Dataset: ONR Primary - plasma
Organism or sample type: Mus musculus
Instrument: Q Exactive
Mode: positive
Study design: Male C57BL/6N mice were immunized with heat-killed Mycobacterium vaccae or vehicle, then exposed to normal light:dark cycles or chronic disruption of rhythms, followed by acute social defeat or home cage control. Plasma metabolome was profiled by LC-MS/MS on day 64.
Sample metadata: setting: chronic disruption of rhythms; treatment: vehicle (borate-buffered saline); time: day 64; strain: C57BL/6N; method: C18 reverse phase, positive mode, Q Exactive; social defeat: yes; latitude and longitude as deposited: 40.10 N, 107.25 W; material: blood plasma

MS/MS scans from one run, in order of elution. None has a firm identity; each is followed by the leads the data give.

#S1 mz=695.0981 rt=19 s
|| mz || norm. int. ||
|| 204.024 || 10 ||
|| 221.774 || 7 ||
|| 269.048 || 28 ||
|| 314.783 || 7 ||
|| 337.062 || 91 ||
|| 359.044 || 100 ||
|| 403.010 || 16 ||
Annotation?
Ranked ion formulas (unconfirmed): C34H24NaO15+ (score 0.24, explains 86%). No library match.

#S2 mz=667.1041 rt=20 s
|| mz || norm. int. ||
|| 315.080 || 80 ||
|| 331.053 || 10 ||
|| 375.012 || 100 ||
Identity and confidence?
Ranked ion formulas (unconfirmed): C33H24NaO14+ (score 0.31, explains 78%). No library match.

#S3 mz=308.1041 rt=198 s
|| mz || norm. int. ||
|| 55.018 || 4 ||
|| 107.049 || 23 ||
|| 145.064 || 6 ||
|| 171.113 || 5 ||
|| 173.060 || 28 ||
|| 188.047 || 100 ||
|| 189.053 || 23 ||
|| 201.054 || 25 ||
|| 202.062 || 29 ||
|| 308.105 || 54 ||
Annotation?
By mass alone: 171.113 C8H15N2O2+, 107.049 C7H7O+. Ranked ion formulas (unconfirmed): C14H15FN3O4+ (score 0.14, explains 100%). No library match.

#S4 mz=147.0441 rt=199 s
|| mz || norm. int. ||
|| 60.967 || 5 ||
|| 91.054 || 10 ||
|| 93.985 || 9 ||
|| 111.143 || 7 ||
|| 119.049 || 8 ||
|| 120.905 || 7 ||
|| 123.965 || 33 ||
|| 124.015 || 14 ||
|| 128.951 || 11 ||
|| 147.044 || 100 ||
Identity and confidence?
Losses from the precursor: CO to 119.049. Ion formula C9H7O2+; adduct and structure open.

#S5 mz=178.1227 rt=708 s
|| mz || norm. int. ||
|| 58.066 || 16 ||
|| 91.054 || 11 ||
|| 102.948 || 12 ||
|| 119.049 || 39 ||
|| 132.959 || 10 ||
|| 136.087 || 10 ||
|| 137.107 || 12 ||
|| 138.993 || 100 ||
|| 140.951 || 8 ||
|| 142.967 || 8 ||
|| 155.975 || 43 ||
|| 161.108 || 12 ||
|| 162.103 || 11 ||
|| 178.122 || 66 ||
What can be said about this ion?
Losses from the precursor: C3H9N to 119.049. Tentative composition C11H16NO+. The call may need more than this one scan.
